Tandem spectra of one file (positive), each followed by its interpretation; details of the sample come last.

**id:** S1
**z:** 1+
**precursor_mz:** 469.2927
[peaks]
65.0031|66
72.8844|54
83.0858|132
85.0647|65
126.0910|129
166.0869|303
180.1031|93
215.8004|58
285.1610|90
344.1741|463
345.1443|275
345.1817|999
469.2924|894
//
Best ion formula, uncertain: C27H42NaO5+. Another ion of the same compound would help confirm this. Much of the strong signal is not assigned to this ion. Retention 3.8 min.

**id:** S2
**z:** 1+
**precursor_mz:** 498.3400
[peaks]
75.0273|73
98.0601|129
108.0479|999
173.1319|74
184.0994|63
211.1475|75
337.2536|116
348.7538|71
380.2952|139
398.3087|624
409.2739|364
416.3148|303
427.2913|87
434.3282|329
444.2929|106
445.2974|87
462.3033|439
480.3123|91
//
Best ion formula, uncertain: C27H48NO7+. This scan alone may not settle the call. Retention 4.0 min.

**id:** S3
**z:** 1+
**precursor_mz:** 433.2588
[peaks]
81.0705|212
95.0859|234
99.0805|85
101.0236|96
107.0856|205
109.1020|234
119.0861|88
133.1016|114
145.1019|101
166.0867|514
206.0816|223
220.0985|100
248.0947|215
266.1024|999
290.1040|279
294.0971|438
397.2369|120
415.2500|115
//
The ion is C25H37O6+. This scan alone may not settle the call. Much of the strong signal is not assigned to this ion. Retention 3.9 min.

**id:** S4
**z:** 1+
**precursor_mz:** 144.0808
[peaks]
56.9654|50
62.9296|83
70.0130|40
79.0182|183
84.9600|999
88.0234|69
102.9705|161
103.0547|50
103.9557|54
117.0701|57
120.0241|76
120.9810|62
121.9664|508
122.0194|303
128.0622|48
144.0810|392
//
Best ion formula, uncertain: C10H10N+. The call may need more than this one scan. Much of the strong signal is not assigned to this ion. Retention 4.2 min.

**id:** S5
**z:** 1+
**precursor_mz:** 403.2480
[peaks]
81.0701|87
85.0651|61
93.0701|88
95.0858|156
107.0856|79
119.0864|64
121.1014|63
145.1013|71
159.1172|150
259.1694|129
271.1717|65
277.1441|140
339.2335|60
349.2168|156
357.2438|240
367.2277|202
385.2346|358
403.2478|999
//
The ion is C24H35O5+. Confidence 1.00. Retention 4.2 min.
Structure candidates for C24H34O5 [M+H]+, most likely first: Dehydrocholic acid, CC(CCC(=O)O)C1CCC2C3C(=O)CC4CC(=O)CCC4(C)C3CC(=O)C12C, p=0.20 | 3,7,23-Trioxo-5beta-cholan-24-oic Acid, CC(CC(=O)C(=O)O)C1CCC2C3C(=O)CC4CC(=O)CCC4(C)C3CCC12C, p=0.05 | 3,12,15-Trioxo-5beta-cholan-24-oic Acid, CC(CCC(=O)O)C1CC(=O)C2C3CCC4CC(=O)CCC4(C)C3CC(=O)C12C, p=0.03 | something else, p=0.72
Peaks: 81.0701 = C6H9+ | 85.0651 = C5H9O+ | 93.0701 = C7H9+ | 95.0858 = C7H11+ | 107.0856 = C8H11+ | 119.0864 = C9H11+ | 121.1014 = C9H13+ | 145.1013 = C11H13+ | 159.1172 = C12H15+ | 259.1694 = C17H23O2+ (loss of C7H12O3) | 277.1441 = C16H21O4+ (loss of C8H14O) | 339.2335 = C23H31O2+ (loss of CH2O2 + H2O) | 349.2168 = C24H29O2+ (loss of 3 H2O) | 357.2438 = C23H33O3+ (loss of CH2O2) | 367.2277 = C24H31O3+ (loss of 2 H2O) | 403.2478 = precursor

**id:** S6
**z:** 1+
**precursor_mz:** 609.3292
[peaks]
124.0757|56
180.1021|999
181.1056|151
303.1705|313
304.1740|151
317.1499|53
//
Best ion formula, uncertain: C33H45N4O7+. Likely class: Tetrapyrroles and derivatives. Confidence 0.87. Retention 4.1 min.
Peaks: 124.0757 = C7H10NO+ | 180.1021 = C10H14NO2+ | 303.1705 = C17H23N2O3+ | 317.1499 = C17H21N2O4+

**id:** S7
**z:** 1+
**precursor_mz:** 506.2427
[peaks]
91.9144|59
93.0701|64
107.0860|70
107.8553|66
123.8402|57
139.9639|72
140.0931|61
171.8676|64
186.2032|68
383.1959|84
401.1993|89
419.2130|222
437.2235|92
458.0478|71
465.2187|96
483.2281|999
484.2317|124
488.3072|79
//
By mass alone: 140.0931 C5H10N5+, 107.0860 C8H11+, 93.0701 C7H9+. No formula scored well. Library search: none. Retention 4.0 min.

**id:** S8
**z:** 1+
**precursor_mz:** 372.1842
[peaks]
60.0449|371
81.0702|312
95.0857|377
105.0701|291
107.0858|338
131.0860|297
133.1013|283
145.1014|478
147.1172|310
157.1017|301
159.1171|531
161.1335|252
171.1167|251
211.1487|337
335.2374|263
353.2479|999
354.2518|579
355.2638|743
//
By mass alone: 171.1167 C13H15+, 159.1171 C12H15+, 157.1017 C12H13+, 147.1172 C11H15+, 145.1014 C11H13+, 133.1013 C10H13+, 131.0860 C10H11+, 107.0858 C8H11+, 105.0701 C8H9+, 95.0857 C7H11+, 81.0702 C6H9+, 60.0449 C2H6NO+. No formula scored well. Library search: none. Retention 4.1 min.

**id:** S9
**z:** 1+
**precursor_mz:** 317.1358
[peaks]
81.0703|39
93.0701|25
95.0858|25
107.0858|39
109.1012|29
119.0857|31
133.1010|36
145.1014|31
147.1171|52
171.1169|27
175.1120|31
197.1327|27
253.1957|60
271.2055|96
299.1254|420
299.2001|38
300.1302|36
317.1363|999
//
Likely formula C16H22O5 ([M+Na]+, ion C16H22NaO5+). Confidence 0.76. Retention 4.2 min.
Peaks: 81.0703 = C6H9+ | 93.0701 = C7H9+ | 95.0858 = C7H11+ | 107.0858 = C8H11+ | 109.1012 = C8H13+ | 119.0857 = C9H11+ (loss of C7H11NaO5) | 133.1010 = C10H13+ (loss of C6H9NaO5) | 145.1014 = C11H13+ (loss of C5H9NaO5) | 147.1171 = C11H15+ (loss of C5H7NaO5) | 171.1169 = C13H15+ (loss of C3H7NaO5) | 175.1120 = C12H15O+ (loss of C4H7NaO4) | 197.1327 = C15H17+ (loss of CH5NaO5) | 299.1254 = C16H20NaO4+ (loss of H2O) | 317.1363 = precursor

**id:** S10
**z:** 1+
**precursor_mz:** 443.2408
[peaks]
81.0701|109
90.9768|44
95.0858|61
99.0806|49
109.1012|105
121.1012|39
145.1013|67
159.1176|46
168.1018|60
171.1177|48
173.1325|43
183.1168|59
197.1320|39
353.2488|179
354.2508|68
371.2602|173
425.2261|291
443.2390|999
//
Likely formula C24H36O6 ([M+Na]+, ion C24H36NaO6+). Confidence 0.91. Retention 4.0 min.
Peaks: 81.0701 = C6H9+ | 95.0858 = C7H11+ | 99.0806 = C6H11O+ | 109.1012 = C8H13+ | 121.1012 = C9H13+ | 145.1013 = C11H13+ | 159.1176 = C12H15+ | 171.1177 = C13H15+ | 173.1325 = C13H17+ | 183.1168 = C14H15+ | 197.1320 = C15H17+ | 443.2390 = precursor

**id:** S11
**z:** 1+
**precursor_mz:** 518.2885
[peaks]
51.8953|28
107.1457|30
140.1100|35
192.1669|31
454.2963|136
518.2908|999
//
Best ion formula, uncertain: C27H45NNaO5S+. This scan alone may not settle the call. Retention 4.0 min.

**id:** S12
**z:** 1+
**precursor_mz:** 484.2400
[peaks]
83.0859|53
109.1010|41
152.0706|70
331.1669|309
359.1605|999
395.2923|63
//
By mass alone: 83.0859 C6H11+. No formula scored well. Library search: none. Retention 4.1 min.

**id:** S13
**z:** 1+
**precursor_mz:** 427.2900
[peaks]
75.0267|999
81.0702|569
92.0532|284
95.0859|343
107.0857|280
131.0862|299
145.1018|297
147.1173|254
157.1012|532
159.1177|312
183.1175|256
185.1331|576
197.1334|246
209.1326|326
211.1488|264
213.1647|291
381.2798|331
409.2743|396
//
By mass alone: 159.1177 C12H15+, 157.1012 C12H13+, 147.1173 C11H15+, 145.1018 C11H13+, 131.0862 C10H11+, 107.0857 C8H11+, 95.0859 C7H11+, 81.0702 C6H9+. No formula scored well. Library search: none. Retention 4.2 min.

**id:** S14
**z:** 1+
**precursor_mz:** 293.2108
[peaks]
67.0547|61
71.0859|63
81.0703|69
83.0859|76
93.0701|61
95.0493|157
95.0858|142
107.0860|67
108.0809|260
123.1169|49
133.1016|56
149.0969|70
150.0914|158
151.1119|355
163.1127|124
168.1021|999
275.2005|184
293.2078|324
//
The ion is C18H29O3+. Retention 4.0 min.

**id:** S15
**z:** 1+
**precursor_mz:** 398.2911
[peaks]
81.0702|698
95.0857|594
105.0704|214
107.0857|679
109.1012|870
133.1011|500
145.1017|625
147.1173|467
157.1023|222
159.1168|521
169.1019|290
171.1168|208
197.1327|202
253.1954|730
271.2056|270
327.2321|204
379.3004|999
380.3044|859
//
Likely formula C22H36O5 ([M+NH4]+, ion C22H40NO5+). Likely class: Steroids and steroid derivatives. Confidence 0.90. Retention 4.0 min.
Structure candidates for C22H36O5 [M+NH4]+, most likely first: Dinorhyocholic acid, CC(C(=O)O)C1CCC2C3C(O)C(O)C4CC(O)CCC4(C)C3CCC12C, p=0.11 | Dinoravicholic acid, CC(C(=O)O)C1C(O)CC2C3C(O)CC4CC(O)CCC4(C)C3CCC21C, p=0.07 | CC(C(=O)O)C1CCC2C3CCC4CC(O)(O)CCC4(C)C3CC(O)C12C, p=0.04 | something else, p=0.78
Peaks: 81.0702 = C6H9+ | 95.0857 = C7H11+ | 105.0704 = C8H9+ | 107.0857 = C8H11+ | 109.1012 = C8H13+ | 133.1011 = C10H13+ | 145.1017 = C11H13+ | 147.1173 = C11H15+ | 157.1023 = C12H13+ | 159.1168 = C12H15+ | 169.1019 = C13H13+ | 171.1168 = C13H15+ | 197.1327 = C15H17+ | 253.1954 = C19H25+ (loss of C3H15NO5) | 271.2056 = C19H27O+ (loss of C3H13NO4) | 327.2321 = C22H31O2+ (loss of H9NO3)

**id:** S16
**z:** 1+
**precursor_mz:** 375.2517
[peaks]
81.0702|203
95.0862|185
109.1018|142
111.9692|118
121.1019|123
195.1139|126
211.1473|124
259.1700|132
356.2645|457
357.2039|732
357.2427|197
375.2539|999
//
The ion is C23H35O4+. This scan alone may not settle the call. Retention 4.2 min.

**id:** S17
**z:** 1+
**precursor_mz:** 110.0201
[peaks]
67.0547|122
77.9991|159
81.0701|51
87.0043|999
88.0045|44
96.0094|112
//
Reads as magnesium adduct ion (MgC2H4N3O+). This scan alone may not settle the call. Confidence 0.90. Retention 4.1 min.

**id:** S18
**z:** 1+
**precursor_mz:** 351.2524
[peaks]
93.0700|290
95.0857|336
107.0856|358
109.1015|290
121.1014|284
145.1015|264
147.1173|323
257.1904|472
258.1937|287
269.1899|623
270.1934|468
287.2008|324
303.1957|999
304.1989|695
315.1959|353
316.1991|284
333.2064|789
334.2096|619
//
Best ion formula, uncertain: C21H35O4+. Confidence 0.57. Retention 4.0 min.
Structure candidates for C21H34O4 [M+H]+, most likely first: 3alpha,20alpha,21-Trihydroxy-5beta-pregnane-11-one, CC12CC(=O)C3C(CCC4CC(O)CCC43C)C1CCC2C(O)CO, p=0.12 | Pregnanetriolone, CC(O)C1(O)CCC2C3CCC4CC(O)CCC4(C)C3C(=O)CC21C, p=0.06 | something else, p=0.82
Peaks: 93.0700 = C7H9+ | 95.0857 = C7H11+ | 107.0856 = C8H11+ | 109.1015 = C8H13+ | 121.1014 = C9H13+ | 145.1015 = C11H13+ | 147.1173 = C11H15+ | 257.1904 = C18H25O+ (loss of C3H10O3) | 269.1899 = C19H25O+ (loss of C2H10O3) | 287.2008 = C19H27O2+ (loss of C2H8O2) | 303.1957 = C19H27O3+ (loss of C2H8O)

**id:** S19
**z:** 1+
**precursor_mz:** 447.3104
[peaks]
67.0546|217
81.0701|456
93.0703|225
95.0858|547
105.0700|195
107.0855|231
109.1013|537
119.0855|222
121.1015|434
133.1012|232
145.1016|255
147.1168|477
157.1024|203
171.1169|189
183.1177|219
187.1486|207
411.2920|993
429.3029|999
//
The ion is C27H43O5+. Confidence 1.00. Retention 4.0 min.
Peaks: 67.0546 = C5H7+ | 81.0701 = C6H9+ | 93.0703 = C7H9+ | 95.0858 = C7H11+ | 105.0700 = C8H9+ | 107.0855 = C8H11+ | 109.1013 = C8H13+ | 119.0855 = C9H11+ | 121.1015 = C9H13+ | 133.1012 = C10H13+ | 145.1016 = C11H13+ | 147.1168 = C11H15+ | 171.1169 = C13H15+ | 183.1177 = C14H15+ | 187.1486 = C14H19+ | 411.2920 = C27H39O3+ (loss of 2 H2O)

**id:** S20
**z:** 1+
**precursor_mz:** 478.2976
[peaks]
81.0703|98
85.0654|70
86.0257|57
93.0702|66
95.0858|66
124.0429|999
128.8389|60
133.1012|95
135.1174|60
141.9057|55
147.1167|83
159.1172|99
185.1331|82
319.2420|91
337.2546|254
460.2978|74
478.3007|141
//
Best ion formula, uncertain: C27H44NO4S+. This scan alone may not settle the call. Confidence 0.81. Retention 4.2 min.
Peaks: 81.0703 = C6H9+ | 85.0654 = C5H9O+ | 93.0702 = C7H9+ | 95.0858 = C7H11+ | 124.0429 = C3H10NO2S+ | 133.1012 = C10H13+ | 135.1174 = C10H15+ | 147.1167 = C11H15+ | 159.1172 = C12H15+ | 185.1331 = C14H17+ | 319.2420 = C24H31+ (loss of C3H13NO4S) | 337.2546 = C24H33O+ (loss of C3H11NO3S) | 478.3007 = precursor

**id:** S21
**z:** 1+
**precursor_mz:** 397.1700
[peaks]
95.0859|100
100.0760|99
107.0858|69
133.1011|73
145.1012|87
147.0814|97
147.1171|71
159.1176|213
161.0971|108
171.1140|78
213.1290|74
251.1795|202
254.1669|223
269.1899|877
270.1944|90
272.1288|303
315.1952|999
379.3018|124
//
By mass alone: 159.1176 C12H15+, 147.1171 C11H15+, 145.1012 C11H13+, 133.1011 C10H13+, 107.0858 C8H11+, 100.0760 C5H10NO+, 95.0859 C7H11+. No formula scored well. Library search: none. Retention 3.9 min.

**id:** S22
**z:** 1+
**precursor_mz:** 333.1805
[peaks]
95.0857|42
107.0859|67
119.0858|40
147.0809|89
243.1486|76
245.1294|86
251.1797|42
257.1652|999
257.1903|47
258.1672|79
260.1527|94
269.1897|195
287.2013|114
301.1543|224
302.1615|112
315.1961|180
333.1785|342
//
Likely formula C18H24N2O4 ([M+H]+, ion C18H25N2O4+). Confidence 0.73. Retention 3.9 min.
Peaks: 95.0857 = C7H11+ | 107.0859 = C8H11+ | 119.0858 = C9H11+ | 147.0809 = C10H11O+ (loss of C8H14N2O3) | 243.1486 = C15H19N2O+ (loss of C3H6O3) | 245.1294 = C14H17N2O2+ (loss of C4H8O2) | 257.1652 = C16H21N2O+ (loss of C2H4O3) | 301.1543 = C17H21N2O3+ (loss of CH4O) | 302.1615 = C17H22N2O3+• | 333.1785 = precursor

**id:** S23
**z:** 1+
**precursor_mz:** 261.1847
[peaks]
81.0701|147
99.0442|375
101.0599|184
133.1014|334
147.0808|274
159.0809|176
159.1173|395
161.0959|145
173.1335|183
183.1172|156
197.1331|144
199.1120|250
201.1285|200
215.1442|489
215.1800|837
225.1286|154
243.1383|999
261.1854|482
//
Likely formula C17H24O2 ([M+H]+, ion C17H25O2+). Confidence 0.90. Retention 4.1 min.
Peaks: 81.0701 = C6H9+ (loss of C11H16O2) | 99.0442 = C5H7O2+ (loss of C12H18) | 101.0599 = C5H9O2+ (loss of C12H16) | 133.1014 = C10H13+ (loss of C7H12O2) | 147.0808 = C10H11O+ (loss of C7H14O) | 159.0809 = C11H11O+ (loss of C6H14O) | 159.1173 = C12H15+ (loss of C5H10O2) | 161.0959 = C11H13O+ (loss of C6H12O) | 173.1335 = C13H17+ (loss of C4H8O2) | 183.1172 = C14H15+ (loss of C3H10O2) | 197.1331 = C15H17+ (loss of C2H8O2) | 199.1120 = C14H15O+ (loss of C3H10O) | 201.1285 = C14H17O+ (loss of C3H8O) | 215.1442 = C15H19O+ (loss of C2H6O) | 215.1800 = C16H23+ (loss of CH2O2) | 261.1854 = precursor

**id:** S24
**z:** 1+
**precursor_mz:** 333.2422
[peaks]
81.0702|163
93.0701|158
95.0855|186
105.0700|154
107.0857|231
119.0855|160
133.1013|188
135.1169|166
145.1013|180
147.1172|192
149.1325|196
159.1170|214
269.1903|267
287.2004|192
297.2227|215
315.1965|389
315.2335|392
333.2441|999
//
Likely formula C21H32O3 ([M+H]+, ion C21H33O3+). Likely class: Steroids and steroid derivatives. Confidence 0.71. Retention 4.0 min.
Structure candidates for C21H32O3 [M+H]+, most likely first: Alfaxalone, CC(=O)C1CCC2C3CCC4CC(O)CCC4(C)C3C(=O)CC12C, p=0.14 | 5beta-dihydrodeoxycorticosterone, CC12CCC(=O)CC1CCC1C2CCC2(C)C(C(=O)CO)CCC12, p=0.10 | CC(O)C1CCC2C3C(=O)C=C4CC(O)CCC4(C)C3CCC12C, p=0.07 | oxymetholone, CC12CC(=CO)C(=O)CC1CCC1C2CCC2(C)C1CCC2(C)O, p=0.05 | something else, p=0.64
Peaks: 81.0702 = C6H9+ | 93.0701 = C7H9+ | 95.0855 = C7H11+ | 105.0700 = C8H9+ | 107.0857 = C8H11+ | 119.0855 = C9H11+ | 133.1013 = C10H13+ | 135.1169 = C10H15+ (loss of C11H18O3) | 145.1013 = C11H13+ (loss of C10H20O3) | 147.1172 = C11H15+ (loss of C10H18O3) | 149.1325 = C11H17+ (loss of C10H16O3) | 159.1170 = C12H15+ (loss of C9H18O3) | 269.1903 = C19H25O+ (loss of C2H8O2) | 287.2004 = C19H27O2+ (loss of C2H6O) | 297.2227 = C21H29O+ (loss of 2 H2O) | 315.2335 = C21H31O2+ (loss of H2O) | 333.2441 = precursor

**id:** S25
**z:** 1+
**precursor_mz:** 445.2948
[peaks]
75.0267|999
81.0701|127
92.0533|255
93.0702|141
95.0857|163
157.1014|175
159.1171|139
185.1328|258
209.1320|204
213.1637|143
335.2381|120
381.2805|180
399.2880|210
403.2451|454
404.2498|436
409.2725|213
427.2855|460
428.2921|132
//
Precursor loses H2O to 427.2855, CH2O2 + H2O to 381.2805. By mass alone: 159.1171 C12H15+, 157.1014 C12H13+, 95.0857 C7H11+, 93.0702 C7H9+, 81.0701 C6H9+. No formula scored well. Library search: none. Retention 4.2 min.

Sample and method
Organism or sample type: Rattus norvegicus
Acquired on: Q Exactive
Preparation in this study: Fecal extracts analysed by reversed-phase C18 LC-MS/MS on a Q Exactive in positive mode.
Treatment: control diet
Setting: chronic disruption of rhythms
Material: feces
Title: ONR Primary - Rat - fecal
MassIVE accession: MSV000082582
